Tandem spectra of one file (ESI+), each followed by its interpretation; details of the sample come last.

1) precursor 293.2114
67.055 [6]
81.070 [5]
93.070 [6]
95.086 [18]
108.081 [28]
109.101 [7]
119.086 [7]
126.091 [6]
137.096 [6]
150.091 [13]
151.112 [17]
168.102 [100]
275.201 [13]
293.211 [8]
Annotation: Ion formula C18H29O3+; adduct and structure open. Much of the strong signal is not assigned to this ion. RT = 258 s

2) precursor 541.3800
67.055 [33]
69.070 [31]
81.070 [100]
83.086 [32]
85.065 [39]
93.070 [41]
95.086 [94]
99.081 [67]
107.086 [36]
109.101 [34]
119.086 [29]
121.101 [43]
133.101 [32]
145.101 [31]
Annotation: By mass alone: 145.101 C11H13+, 119.086 C9H11+, 109.101 C8H13+, 107.086 C8H11+, 95.086 C7H11+, 93.070 C7H9+, 83.086 C6H11+, 81.070 C6H9+, 69.070 C5H9+, 67.055 C5H7+. Candidate ion formulas, none certain: C34H54O3P+ (score 0.08, explains 100%). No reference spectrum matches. RT = 243 s

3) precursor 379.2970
67.055 [29] C5H7+
72.081 [68] C4H10N+
81.070 [60] C6H9+
93.070 [29] C7H9+
95.086 [44] C7H11+
107.086 [33] C8H11+
143.086 [28] C11H11+
145.101 [50] C11H13+
171.117 [41] C13H15+
297.220 [28] C21H29O+
343.227 [29]
344.260 [40] C22H34NO2+
361.285 [85] C22H37N2O2+
379.297 [100] precursor
Annotation: Ion formula probably C22H39N2O3+. This scan alone may not settle the call. RT = 244 s.
Chance of each structure for C22H38N2O3 [M+H]+: CC12CCC(O)CC1CCC1C2CCC2(C)C(C=NOCCN)CCC12O, p=0.10; none of these, p=0.90

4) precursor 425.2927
81.070 [100] C6H9+
83.086 [37] C6H11+
85.065 [55] C5H9O+
93.070 [50] C7H9+
95.086 [87] C7H11+
99.081 [51] C6H11O+
107.086 [58] C8H11+
109.101 [56] C8H13+
119.086 [40] C9H11+
121.101 [38]
133.101 [52]
371.260 [44] C24H35O3+
389.272 [46] C24H37O4+
407.281 [39] C24H39O5+
Annotation: C24H41O6+; most likely C24H40O6 as [M+H]+. No structure assigned. RT = 246 s

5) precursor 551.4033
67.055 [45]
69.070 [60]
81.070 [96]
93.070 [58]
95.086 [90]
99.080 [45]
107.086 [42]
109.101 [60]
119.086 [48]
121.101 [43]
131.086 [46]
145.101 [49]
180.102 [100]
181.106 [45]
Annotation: By mass alone: 145.101 C11H13+, 131.086 C10H11+, 119.086 C9H11+, 109.101 C8H13+, 107.086 C8H11+, 95.086 C7H11+, 93.070 C7H9+, 81.070 C6H9+, 69.070 C5H9+, 67.055 C5H7+. Candidate ion formulas, none certain: C31H55N2O6+ (score 0.10, explains 95%). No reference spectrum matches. RT = 266 s

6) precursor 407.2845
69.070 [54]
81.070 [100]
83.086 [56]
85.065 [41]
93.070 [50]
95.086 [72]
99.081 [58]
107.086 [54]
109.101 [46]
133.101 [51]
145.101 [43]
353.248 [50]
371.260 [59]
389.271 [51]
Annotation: By mass alone: 145.101 C11H13+, 109.101 C8H13+, 107.086 C8H11+, 95.086 C7H11+, 93.070 C7H9+, 83.086 C6H11+, 81.070 C6H9+, 69.070 C5H9+. No formula scored well. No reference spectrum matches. RT = 252 s

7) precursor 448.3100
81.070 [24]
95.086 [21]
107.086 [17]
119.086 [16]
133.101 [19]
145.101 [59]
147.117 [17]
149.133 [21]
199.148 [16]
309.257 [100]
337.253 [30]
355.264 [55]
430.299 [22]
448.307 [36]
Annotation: Losses from the precursor: H2O to 430.299. By mass alone: 149.133 C11H17+, 145.101 C11H13+, 119.086 C9H11+, 107.086 C8H11+, 95.086 C7H11+, 81.070 C6H9+. No formula scored well. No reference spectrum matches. RT = 249 s

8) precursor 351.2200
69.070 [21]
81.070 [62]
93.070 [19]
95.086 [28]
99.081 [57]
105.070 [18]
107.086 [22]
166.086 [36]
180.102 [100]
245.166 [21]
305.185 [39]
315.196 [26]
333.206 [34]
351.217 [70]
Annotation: By mass alone: 107.086 C8H11+, 105.070 C8H9+, 95.086 C7H11+, 93.070 C7H9+, 81.070 C6H9+, 69.070 C5H9+. Candidate ion formulas, none certain: C20H32ClN2O+ (score 0.14, explains 80%). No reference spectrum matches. RT = 234 s

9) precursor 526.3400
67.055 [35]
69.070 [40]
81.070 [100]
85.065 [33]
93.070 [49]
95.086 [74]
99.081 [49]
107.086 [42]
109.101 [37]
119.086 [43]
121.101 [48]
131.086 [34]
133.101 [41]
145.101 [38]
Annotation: By mass alone: 145.101 C11H13+, 131.086 C10H11+, 119.086 C9H11+, 109.101 C8H13+, 107.086 C8H11+, 95.086 C7H11+, 93.070 C7H9+, 81.070 C6H9+, 69.070 C5H9+, 67.055 C5H7+. Candidate ion formulas, none certain: C25H52NO8S+ (score 0.14, explains 100%). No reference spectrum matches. RT = 249 s

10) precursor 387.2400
55.055 [23] C4H7+
67.055 [17] C5H7+
81.070 [28] C6H9+
83.086 [24] C6H11+
93.070 [18] C7H9+
95.086 [15] C7H11+
97.101 [67] C7H13+
107.086 [30] C8H11+
125.096 [99] C8H13O+
143.107 [15] C8H15O2+
153.091 [19] C9H13O2+
171.102 [20] C9H15O3+
180.102 [20]
189.112 [100] C9H17O4+
Annotation: Ion formula probably C20H35O7+. RT = 246 s

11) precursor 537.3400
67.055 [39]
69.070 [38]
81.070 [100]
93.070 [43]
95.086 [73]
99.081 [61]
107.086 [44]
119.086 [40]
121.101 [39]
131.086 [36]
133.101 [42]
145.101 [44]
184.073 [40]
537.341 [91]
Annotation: By mass alone: 145.101 C11H13+, 131.086 C10H11+, 119.086 C9H11+, 107.086 C8H11+, 95.086 C7H11+, 93.070 C7H9+, 81.070 C6H9+, 69.070 C5H9+, 67.055 C5H7+. No formula scored well. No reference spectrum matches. RT = 259 s

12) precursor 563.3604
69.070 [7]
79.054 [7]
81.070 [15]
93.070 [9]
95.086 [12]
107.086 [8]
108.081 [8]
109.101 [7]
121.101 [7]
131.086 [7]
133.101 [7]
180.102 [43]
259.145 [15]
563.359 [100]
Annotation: By mass alone: 131.086 C10H11+, 109.101 C8H13+, 108.081 C7H10N+, 107.086 C8H11+, 95.086 C7H11+, 93.070 C7H9+, 81.070 C6H9+, 79.054 C6H7+, 69.070 C5H9+. No formula scored well. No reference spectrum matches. RT = 247 s

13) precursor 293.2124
67.055 [10] C5H7+
81.070 [13] C6H9+
93.070 [14] C7H9+
95.049 [10] C6H7O+
95.086 [24] C7H11+
107.086 [12] C8H11+
108.081 [32]
109.101 [13] C8H13+
119.086 [13] C9H11+
150.091 [13]
151.112 [27] C10H15O+
168.102 [100]
275.200 [21] C18H27O2+
293.211 [21] precursor
Annotation: Ion formula C18H29O3+; adduct and structure open. RT = 243 s

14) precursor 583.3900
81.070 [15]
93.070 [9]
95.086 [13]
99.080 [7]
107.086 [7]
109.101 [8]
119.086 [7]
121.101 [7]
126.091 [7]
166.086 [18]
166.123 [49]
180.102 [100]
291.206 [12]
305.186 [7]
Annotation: By mass alone: 119.086 C9H11+, 109.101 C8H13+, 107.086 C8H11+, 95.086 C7H11+, 93.070 C7H9+, 81.070 C6H9+. No formula scored well. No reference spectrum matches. RT = 261 s

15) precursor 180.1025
56.965 [19]
81.070 [4] C6H9+
93.070 [5] C7H9+
97.991 [8]
116.002 [7]
119.086 [10] C9H11+
120.081 [11] C8H10N+
121.065 [4] C8H9O+
121.089 [6]
121.101 [7]
133.101 [6]
138.091 [15] C8H12NO+
162.091 [6] C10H12NO+
180.102 [100] precursor
Annotation: Ion formula C10H14NO2+; adduct and structure open. This scan alone may not settle the call. RT = 266 s

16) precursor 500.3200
67.055 [40] C5H7+
81.070 [71] C6H9+
93.070 [51] C7H9+
95.086 [62] C7H11+
99.081 [39] C6H11O+
107.086 [46] C8H11+
119.086 [40] C9H11+
133.101 [48]
135.117 [44]
145.101 [42] C11H13+
191.107 [100] C12H15O2+
209.117 [78] C12H17O3+
217.123 [42] C14H17O2+
227.127 [41] C12H19O4+
Annotation: Ion formula probably C26H46NO8+. RT = 262 s

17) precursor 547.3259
81.070 [5] C6H9+
83.086 [5] C6H11+
93.070 [3]
95.086 [5] C7H11+
180.102 [13] C10H14NO2+
255.149 [80] C16H19N2O+
256.153 [4]
257.165 [4]
271.144 [6] C16H19N2O2+
303.170 [4]
362.223 [4] C23H28N3O+
422.244 [100] C25H32N3O3+
423.247 [9]
547.328 [31] precursor
Annotation: C32H43N4O4+; most likely C32H42N4O4 as [M+H]+. No structure assigned. This scan alone may not settle the call. RT = 253 s

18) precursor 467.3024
67.055 [30] C5H7+
69.070 [30] C5H9+
81.070 [100] C6H9+
85.065 [43] C5H9O+
93.070 [37] C7H9+
95.086 [57] C7H11+
99.081 [65] C6H11O+
105.070 [30] C8H9+
107.086 [37] C8H11+
119.086 [35] C9H11+
123.080 [29] C8H11O+
131.086 [30] C10H11+
133.101 [45]
145.101 [37] C11H13+
Annotation: Ion formula probably C26H43O7+. RT = 235 s

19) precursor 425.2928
69.070 [45] C5H9+
81.070 [100] C6H9+
93.070 [52] C7H9+
95.086 [99] C7H11+
99.081 [50] C6H11O+
101.060 [47] C5H9O2+
107.086 [55] C8H11+
109.101 [54] C8H13+
111.044 [50] C6H7O2+
130.065 [58]
131.069 [45]
133.101 [48]
371.259 [48] C24H35O3+
389.271 [49] C24H37O4+
Annotation: C24H41O6+; most likely C24H40O6 as [M+H]+. No structure assigned. RT = 256 s.
Chance of each structure for C24H40O6 [M+H]+: muqubilone, CC(=O)CCCC(C)(C)C(=O)CCC(C)=CCCC1(C)CCC(C(C)C(=O)O)OO1, p=0.23; CCC1C(CCCCCCC2(C)CC(C)(CC(=O)O)OO2)C2C(O)C(O)C=C(C)C12, p=0.04; none of these, p=0.73

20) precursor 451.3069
81.070 [72] C6H9+
85.065 [32] C5H9O+
93.070 [46] C7H9+
95.086 [46] C7H11+
99.081 [33] C6H11O+
109.101 [54] C8H13+
119.086 [31] C9H11+
133.101 [43]
135.117 [39]
137.060 [38] C8H9O2+
160.076 [100]
166.086 [39]
325.155 [70]
326.158 [38]
Annotation: Ion formula probably C26H43O6+. This scan alone may not settle the call. RT = 255 s

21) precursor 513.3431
67.055 [39] C5H7+
69.070 [41] C5H9+
81.070 [100] C6H9+
85.065 [38] C5H9O+
93.070 [55] C7H9+
95.086 [81] C7H11+
99.081 [64] C6H11O+
107.086 [47] C8H11+
109.101 [40] C8H13+
119.086 [42] C9H11+
121.101 [42]
131.086 [39] C10H11+
133.101 [47]
145.101 [38] C11H13+
Annotation: Ion formula probably C28H49O8+. This scan alone may not settle the call. RT = 254 s

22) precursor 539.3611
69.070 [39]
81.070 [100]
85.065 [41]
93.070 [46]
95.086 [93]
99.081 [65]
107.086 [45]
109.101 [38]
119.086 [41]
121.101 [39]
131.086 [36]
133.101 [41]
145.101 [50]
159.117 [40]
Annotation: By mass alone: 159.117 C12H15+, 145.101 C11H13+, 131.086 C10H11+, 119.086 C9H11+, 109.101 C8H13+, 107.086 C8H11+, 95.086 C7H11+, 93.070 C7H9+, 81.070 C6H9+, 69.070 C5H9+. Candidate ion formulas, none certain: C30H51O8+ (score 0.10, explains 100%). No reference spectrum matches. RT = 251 s

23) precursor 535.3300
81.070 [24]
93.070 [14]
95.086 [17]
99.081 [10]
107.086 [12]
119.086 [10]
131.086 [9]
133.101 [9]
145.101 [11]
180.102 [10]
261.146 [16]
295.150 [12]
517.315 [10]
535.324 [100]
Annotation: By mass alone: 145.101 C11H13+, 131.086 C10H11+, 119.086 C9H11+, 107.086 C8H11+, 95.086 C7H11+, 93.070 C7H9+, 81.070 C6H9+. No formula scored well. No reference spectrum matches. RT = 245 s

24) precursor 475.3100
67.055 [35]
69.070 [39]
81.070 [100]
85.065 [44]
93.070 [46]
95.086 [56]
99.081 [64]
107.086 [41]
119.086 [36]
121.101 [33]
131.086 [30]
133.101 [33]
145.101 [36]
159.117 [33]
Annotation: By mass alone: 159.117 C12H15+, 145.101 C11H13+, 131.086 C10H11+, 119.086 C9H11+, 107.086 C8H11+, 95.086 C7H11+, 93.070 C7H9+, 81.070 C6H9+, 69.070 C5H9+, 67.055 C5H7+. Candidate ion formulas, none certain: C25H47O6S+ (score 0.12, explains 96%). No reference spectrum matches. RT = 240 s

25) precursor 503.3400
67.055 [14] C5H7+
69.070 [16] C5H9+
81.070 [33] C6H9+
85.065 [14] C5H9O+
93.070 [19] C7H9+
95.086 [27] C7H11+
99.081 [18] C6H11O+
107.086 [17] C8H11+
119.086 [14] C9H11+
121.101 [15]
133.101 [14]
145.101 [15] C11H13+
255.186 [100]
503.339 [23] precursor
Annotation: Ion formula C30H47O6+; adduct and structure open. RT = 258 s

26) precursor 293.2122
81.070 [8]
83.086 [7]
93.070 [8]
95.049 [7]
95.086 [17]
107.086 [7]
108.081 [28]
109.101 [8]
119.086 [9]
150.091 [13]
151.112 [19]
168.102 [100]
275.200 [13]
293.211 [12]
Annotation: Ion formula C18H29O3+; adduct and structure open. Much of the strong signal is not assigned to this ion. RT = 231 s

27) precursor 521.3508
67.055 [30] C5H7+
69.070 [31] C5H9+
81.070 [100] C6H9+
85.065 [30] C5H9O+
93.070 [38] C7H9+
95.086 [56] C7H11+
99.081 [48] C6H11O+
107.086 [40] C8H11+
109.101 [36] C8H13+
119.086 [37] C9H11+
121.101 [28]
133.101 [27]
145.101 [33] C11H13+
159.117 [29] C12H15+
Annotation: Ion formula probably C30H49O7+. Another ion of the same compound would help confirm this. RT = 239 s

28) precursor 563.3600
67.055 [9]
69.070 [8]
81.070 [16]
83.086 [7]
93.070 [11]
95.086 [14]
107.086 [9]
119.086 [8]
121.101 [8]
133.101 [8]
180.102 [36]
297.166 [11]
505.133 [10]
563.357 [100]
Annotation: By mass alone: 119.086 C9H11+, 107.086 C8H11+, 95.086 C7H11+, 93.070 C7H9+, 83.086 C6H11+, 81.070 C6H9+, 69.070 C5H9+, 67.055 C5H7+. No formula scored well. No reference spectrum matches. RT = 259 s

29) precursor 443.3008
69.070 [47] C5H9+
81.070 [100] C6H9+
83.086 [74] C6H11+
85.065 [67] C5H9O+
93.070 [38] C7H9+
95.086 [85] C7H11+
99.081 [78] C6H11O+
107.086 [44] C8H11+
109.101 [40] C8H13+
133.101 [44]
261.185 [77]
371.259 [55] C24H35O3+
389.269 [65] C24H37O4+
407.280 [67] C24H39O5+
Annotation: Ion formula probably C24H43O7+. This scan alone may not settle the call. RT = 252 s

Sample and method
Mass spectrometer: Q Exactive
Run type: blank
Method: C18 positive ESI, Q Exactive
Project: Amerindians UrbanizationGradient
Accession: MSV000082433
